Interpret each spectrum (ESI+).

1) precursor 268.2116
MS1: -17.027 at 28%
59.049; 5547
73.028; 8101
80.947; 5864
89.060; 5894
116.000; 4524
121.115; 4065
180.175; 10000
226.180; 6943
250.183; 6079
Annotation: Best ion formula, uncertain: C12H30NO5+. This ion alone may not settle the call. Eluted at 1.9 min.

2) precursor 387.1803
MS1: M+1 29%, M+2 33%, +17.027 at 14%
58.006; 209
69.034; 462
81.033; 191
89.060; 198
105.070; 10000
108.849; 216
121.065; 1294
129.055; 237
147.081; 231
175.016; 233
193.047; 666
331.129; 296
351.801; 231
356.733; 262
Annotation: C22H27O6+; most likely C22H26O6 as [M+H]+. No structure assigned. Eluted at 1.9 min.
Chance of each structure for C22H26O6 [M+H]+: Cc1ccc(C2OC3COC(c4ccc(C)cc4)OC3C(C(O)CO)O2)cc1, p=49% | Cc1cccc(C2OC3COC(c4cccc(C)c4)OC3C(C(O)CO)O2)c1, p=6% | Cc1ccc(C2OC3COC(c4ccccc4C)OC3C(C(O)CO)O2)cc1, p=5% | not listed, p=40%

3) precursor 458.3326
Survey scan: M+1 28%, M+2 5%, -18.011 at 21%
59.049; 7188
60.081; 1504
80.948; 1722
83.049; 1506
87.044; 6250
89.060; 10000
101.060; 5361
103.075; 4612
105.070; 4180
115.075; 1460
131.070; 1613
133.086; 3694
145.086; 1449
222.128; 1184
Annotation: C21H48NO9+; most likely C21H44O9 as [M+NH4]+. No structure assigned. Class: Organooxygen compounds. This scan alone may not settle the call. Eluted at 1.9 min.
Chance of each structure for C21H44O9 [M+NH4]+: CCCCOCCOCCOCCOCCOCCOCCOCCOCCOC, p=15% | not listed, p=85%

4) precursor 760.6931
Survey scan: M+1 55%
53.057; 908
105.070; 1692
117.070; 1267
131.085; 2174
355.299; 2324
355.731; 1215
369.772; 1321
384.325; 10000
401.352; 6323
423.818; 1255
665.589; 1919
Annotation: Fragments with one fitting formula: 131.085 C10H11+, 117.070 C9H9+, 105.070 C8H9+. No confident formula. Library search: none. Eluted at 1.9 min.

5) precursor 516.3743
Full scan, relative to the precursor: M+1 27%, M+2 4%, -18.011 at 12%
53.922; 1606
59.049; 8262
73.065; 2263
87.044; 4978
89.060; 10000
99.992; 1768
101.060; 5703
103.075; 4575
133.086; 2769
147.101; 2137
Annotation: Best ion formula, uncertain: C24H54NO10+. This spectrum alone may not be enough to confirm it. Eluted at 1.9 min.

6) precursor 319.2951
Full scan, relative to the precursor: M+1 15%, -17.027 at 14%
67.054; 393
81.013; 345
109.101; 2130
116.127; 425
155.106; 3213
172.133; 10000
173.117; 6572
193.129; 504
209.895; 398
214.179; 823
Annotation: Best ion formula, uncertain: C17H39N2O3+. This ion alone may not settle the call. Eluted at 2.0 min.

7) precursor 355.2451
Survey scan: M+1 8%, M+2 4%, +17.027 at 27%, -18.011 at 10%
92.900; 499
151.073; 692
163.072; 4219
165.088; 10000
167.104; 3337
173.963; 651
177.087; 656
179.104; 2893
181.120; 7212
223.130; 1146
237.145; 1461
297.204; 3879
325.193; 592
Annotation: Tentative formulas, best first: C18H36NaO5+ (84% of fragment height). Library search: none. Eluted at 2.1 min.

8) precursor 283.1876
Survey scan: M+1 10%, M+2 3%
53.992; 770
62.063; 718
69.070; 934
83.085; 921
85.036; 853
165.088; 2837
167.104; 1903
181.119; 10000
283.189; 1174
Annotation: Fragments with one fitting formula: 83.085 C6H11+, 69.070 C5H9+. Tentative formulas, best first: C14H28NaO4+ (75% of fragment height). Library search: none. Eluted at 2.2 min.

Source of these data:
Source: Homo sapiens
Acquired on: Thermo Q Exactive Orbitrap
Preparation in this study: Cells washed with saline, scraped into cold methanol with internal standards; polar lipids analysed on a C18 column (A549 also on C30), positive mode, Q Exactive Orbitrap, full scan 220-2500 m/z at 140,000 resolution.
Run details: time: 24 hours; treatment: 13C3 serine tracer; strain: A549; material: lung cancer cells; method: reversed phase C30, positive mode; genotype: wild type
Dataset: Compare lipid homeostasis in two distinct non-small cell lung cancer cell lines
